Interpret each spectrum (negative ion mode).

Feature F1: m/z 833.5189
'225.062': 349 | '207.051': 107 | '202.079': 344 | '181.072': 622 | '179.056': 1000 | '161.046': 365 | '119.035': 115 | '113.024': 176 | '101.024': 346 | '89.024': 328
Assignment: C43H78O13P-; most likely C43H79O13P as [M-H]-. No structure assigned. A better scan would help confirm this.

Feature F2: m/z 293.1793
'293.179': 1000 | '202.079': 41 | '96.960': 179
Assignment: C14H29O4S-; most likely C14H30O4S as [M-H]-. No structure assigned. Class: Organic sulfuric acids and derivatives. A better scan would help confirm this.
Possible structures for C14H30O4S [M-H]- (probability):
sodium-tetradecyl-sulfate, CCCCC(CC)CCC(CC(C)C)OS(=O)(=O)O (41%)
Myristyl sulfate, CCCCCCCCCCCCCCOS(=O)(=O)O (3%)
something else (56%)

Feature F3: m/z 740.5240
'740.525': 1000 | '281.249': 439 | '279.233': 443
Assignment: Assigned ions: 281.249 C18H33O2-, 279.233 C18H31O2-. C41H75NO8P-; most likely C41H76NO8P as [M-H]-. No structure assigned. Class: Glycerophospholipids.

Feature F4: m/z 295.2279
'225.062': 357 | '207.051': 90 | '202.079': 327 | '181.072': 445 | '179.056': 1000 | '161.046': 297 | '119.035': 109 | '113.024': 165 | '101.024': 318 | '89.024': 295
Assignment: Fragments with one fitting formula: 113.024 C5H5O3-, 101.024 C4H5O3-, 89.024 C3H5O3-. Commonly read as 113.024 (hexuronic acid or hexose fragment), 89.024 (lactate), though other structures fit. Formula: undetermined. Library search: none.

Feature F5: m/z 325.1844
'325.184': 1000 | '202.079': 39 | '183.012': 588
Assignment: C18H29O3S-; most likely C18H30O3S as [M-H]-. No structure assigned. Class: Benzene and substituted derivatives. A better scan would help confirm this.
Possible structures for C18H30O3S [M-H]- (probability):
4-dodecan-2-ylbenzenesulfonic acid, CCCCCCCCCCC(C)c1ccc(S(=O)(=O)O)cc1 (16%)
4-dodecan-3-ylbenzenesulfonic acid, CCCCCCCCCC(CC)c1ccc(S(=O)(=O)O)cc1 (11%)
4-dodecan-4-ylbenzenesulfonic acid, CCCCCCCCC(CCC)c1ccc(S(=O)(=O)O)cc1 (5%)
4-dodecan-5-ylbenzenesulfonic acid, CCCCCCCC(CCCC)c1ccc(S(=O)(=O)O)cc1 (3%)
something else (65%)

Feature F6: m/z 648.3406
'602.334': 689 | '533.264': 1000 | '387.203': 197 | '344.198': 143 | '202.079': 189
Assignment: Losses from the precursor: CH2O2 to 602.334. Formula: undetermined. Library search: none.

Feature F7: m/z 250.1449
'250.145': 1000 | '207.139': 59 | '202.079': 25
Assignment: Losses from the precursor: HNCO to 207.139. Tentative composition C14H20NO3-.

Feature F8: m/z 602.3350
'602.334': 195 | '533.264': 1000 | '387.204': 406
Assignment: C34H44N5O5-; most likely C34H45N5O5 as [M-H]-. No structure assigned. A better scan would help confirm this.
Possible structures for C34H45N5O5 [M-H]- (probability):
Nidulanin A, C=CC(C)(C)Nc1ccccc1C(=O)CC1NC(=O)C(C(C)C)NC(=O)C(C(C)C)NC(=O)C(Cc2ccccc2)NC1=O (25%)
something else (75%)

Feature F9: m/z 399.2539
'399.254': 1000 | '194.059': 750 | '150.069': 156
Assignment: C25H35O4-; most likely C25H36O4 as [M-H]-. No structure assigned.
Possible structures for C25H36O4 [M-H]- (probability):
CC(C)=CCCC(C)=CCCC(C)=CCC1(C)C(=O)C(C)=C(O)C(C(=O)O)=C1C (10%)
COc1cc(CCC(=O)O)ccc1OCC=C(C)CCC=C(C)CCC=C(C)C (5%)
something else (85%)

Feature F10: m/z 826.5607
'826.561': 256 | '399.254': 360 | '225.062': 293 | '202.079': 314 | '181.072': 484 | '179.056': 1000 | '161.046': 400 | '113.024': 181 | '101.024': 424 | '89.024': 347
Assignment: Main product ions: 399.254 C25H35O4-, 181.072 C6H13O6-, 179.056 C6H11O6-, 161.046 C6H9O5-, 101.024 C4H5O3-, 89.024 C3H5O3-. Tentative composition C45H81NO10P-.

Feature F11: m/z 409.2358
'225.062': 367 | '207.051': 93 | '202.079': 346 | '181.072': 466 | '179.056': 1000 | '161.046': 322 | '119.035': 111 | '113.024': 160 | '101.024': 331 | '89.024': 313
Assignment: The ion is C19H38O7P-. A better scan would help confirm this.

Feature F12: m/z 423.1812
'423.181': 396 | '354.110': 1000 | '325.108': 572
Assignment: C25H27O6-; most likely C25H28O6 as [M-H]-. No structure assigned.
Possible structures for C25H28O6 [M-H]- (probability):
arugosin A (hydroxy-aldehyde form), CC(C)=CCOc1c(C)cc(O)c(C(=O)c2c(O)ccc(CC=C(C)C)c2O)c1C=O (9%)
arugosin A (lactol form), CC(C)=CCOc1c(C)cc(O)c2c1C(O)Oc1ccc(CC=C(C)C)c(O)c1C2=O (7%)
C=C(C)CCc1ccc(O)c2c1OC(O)c1c(OCC=C(C)C)c(C)cc(O)c1C2=O (6%)
variecoxanthone C, CC(C)=CCOc1c(C)cc2oc3c(CC4OC4(C)C)ccc(O)c3c(=O)c2c1CO (5%)
something else (73%)

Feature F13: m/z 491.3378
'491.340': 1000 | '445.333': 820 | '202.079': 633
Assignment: Losses from the precursor: CH2O2 to 445.333. The ion is C29H47O6-. Class: Steroids and steroid derivatives.

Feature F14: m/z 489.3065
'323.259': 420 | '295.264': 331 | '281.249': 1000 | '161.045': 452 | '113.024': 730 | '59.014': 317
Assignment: Fragment formulas: 281.249 C18H33O2-, 113.024 C5H5O3-. C25H45O9-; most likely C24H44O7 as [M+HCOO]-. No structure assigned. Class: Fatty Acyls.

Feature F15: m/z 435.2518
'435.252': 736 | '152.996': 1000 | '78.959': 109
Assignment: Peaks explained: 152.996 C3H6O5P-, 78.959 O3P-. C21H40O7P-; most likely C21H41O7P as [M-H]-. No structure assigned.

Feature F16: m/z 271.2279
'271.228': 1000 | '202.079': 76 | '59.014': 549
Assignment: The ion is C16H31O3-. Class: Fatty Acyls. A better scan would help confirm this.

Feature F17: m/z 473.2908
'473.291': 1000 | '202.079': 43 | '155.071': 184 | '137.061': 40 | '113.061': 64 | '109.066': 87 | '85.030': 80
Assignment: Assigned ions: 155.071 C8H11O3-, 109.066 C7H9O-. [M-H]- of C28H42O6; best candidate, uncertain: Ambruticin, CCC1OC(C(C)=CC(C)C=CC2C(C)C2C=CC2OC(CC(=O)O)CC(O)C2O)CC=C1C. Class: Organooxygen compounds.
Possible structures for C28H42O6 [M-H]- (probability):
Ambruticin, CCC1OC(C(C)=CC(C)C=CC2C(C)C2C=CC2OC(CC(=O)O)CC(O)C2O)CC=C1C (54%)
something else (46%)

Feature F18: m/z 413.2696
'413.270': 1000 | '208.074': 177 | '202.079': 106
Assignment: Tentative composition C26H37O4-.

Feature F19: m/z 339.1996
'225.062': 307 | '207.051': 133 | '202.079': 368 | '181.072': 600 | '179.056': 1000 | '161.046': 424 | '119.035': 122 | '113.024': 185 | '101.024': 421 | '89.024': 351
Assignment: Fragments with one fitting formula: 119.035 C4H7O4-, 113.024 C5H5O3-, 101.024 C4H5O3-, 89.024 C3H5O3-. Commonly read as 113.024 (hexuronic acid or hexose fragment), 89.024 (lactate), though other structures fit. Formula: undetermined. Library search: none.

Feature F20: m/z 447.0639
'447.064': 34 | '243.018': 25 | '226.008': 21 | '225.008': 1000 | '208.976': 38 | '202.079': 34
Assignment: Candidate ion formulas, none certain: C17H20ClN2O8S- (100% of fragment height). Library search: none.

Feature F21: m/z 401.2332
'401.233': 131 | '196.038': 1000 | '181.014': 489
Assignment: C24H33O5-; most likely C24H34O5 as [M-H]-. No structure assigned.
Possible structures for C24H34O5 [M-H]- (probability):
COC(=O)c1cc(O)c(OCC=C(C)CCC=C(C)CCC=C(C)C)c(OC)c1 (in silico) (14%)
COC(=O)c1cc(OC)c(O)c(OCC=C(C)CCC=C(C)CCC=C(C)C)c1 (in silico) (3%)
something else (83%)

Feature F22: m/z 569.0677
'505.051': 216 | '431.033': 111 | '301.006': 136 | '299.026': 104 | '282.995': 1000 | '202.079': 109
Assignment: Losses from the precursor: CH2O2 + H2O to 505.051. Candidate ion formulas, none certain: C16H27O18P2- (100% of fragment height). If C16H27O18P2-: peaks explained: 505.051 C15H23O15P2-, 301.006 C7H9O13-, 282.995 C7H7O12-. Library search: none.

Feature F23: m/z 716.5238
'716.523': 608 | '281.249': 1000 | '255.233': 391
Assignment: Main product ions: 281.249 C18H33O2-, 255.233 C16H31O2-. C39H75NO8P-; most likely C39H76NO8P as [M-H]-. No structure assigned.

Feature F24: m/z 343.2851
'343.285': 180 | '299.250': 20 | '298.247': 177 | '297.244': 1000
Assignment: Losses from the precursor: C2H6O to 297.244. C20H39O4-; most likely C20H40O4 as [M-H]-. No structure assigned. Class: Fatty Acyls.

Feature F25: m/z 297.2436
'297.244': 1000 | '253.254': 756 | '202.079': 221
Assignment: Losses from the precursor: CO2 to 253.254. The ion is C18H33O3-. Class: Fatty Acyls. A better scan would help confirm this.

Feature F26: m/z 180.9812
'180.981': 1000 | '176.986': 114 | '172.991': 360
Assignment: The ion is C4H5O6S-. A better scan would help confirm this.

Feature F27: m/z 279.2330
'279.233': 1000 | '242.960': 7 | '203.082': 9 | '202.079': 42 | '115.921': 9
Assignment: The ion is C18H31O2-. May be an in-source fragment.

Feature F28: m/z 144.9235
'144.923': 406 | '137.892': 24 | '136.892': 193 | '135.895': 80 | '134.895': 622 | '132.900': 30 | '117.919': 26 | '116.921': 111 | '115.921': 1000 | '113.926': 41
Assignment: Reads as inorganic or metal-containing ion.

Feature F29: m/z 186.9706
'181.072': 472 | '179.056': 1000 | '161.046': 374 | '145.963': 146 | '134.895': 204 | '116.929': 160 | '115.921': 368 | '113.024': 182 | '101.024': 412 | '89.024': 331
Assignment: Tentative composition C6H3O5S-. The call may need more than this one scan. Much of the strong signal is not assigned to this ion.

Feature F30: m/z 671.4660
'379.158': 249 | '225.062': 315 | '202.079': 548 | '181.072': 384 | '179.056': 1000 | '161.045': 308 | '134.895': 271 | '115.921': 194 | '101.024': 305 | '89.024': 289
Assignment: The ion is C37H68O8P-. A better scan would help confirm this.

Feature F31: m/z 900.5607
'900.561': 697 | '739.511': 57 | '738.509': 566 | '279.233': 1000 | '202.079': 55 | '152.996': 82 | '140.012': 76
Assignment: Losses from the precursor: C6H10O5 to 738.509. Assigned ions: 738.509 C41H73NO8P-, 279.233 C18H31O2-, 152.996 C3H6O5P-. Tentative composition C47H83NO13P-.

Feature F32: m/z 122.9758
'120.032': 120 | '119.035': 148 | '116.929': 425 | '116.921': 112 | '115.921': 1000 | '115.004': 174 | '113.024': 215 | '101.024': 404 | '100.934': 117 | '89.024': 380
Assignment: The ion is C2H3O4S-. A better scan would help confirm this. Much of the strong signal is not assigned to this ion.

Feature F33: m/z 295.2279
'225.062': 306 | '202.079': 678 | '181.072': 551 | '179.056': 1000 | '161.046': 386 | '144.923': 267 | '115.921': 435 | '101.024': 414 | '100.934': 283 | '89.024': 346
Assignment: Fragments with one fitting formula: 101.024 C4H5O3-, 89.024 C3H5O3-. Commonly read as 89.024 (lactate), though other structures fit. Formula: undetermined. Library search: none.

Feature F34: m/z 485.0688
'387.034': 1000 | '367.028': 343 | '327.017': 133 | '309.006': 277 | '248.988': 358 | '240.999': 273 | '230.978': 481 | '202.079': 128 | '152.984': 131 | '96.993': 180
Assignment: Formula: undetermined. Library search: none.
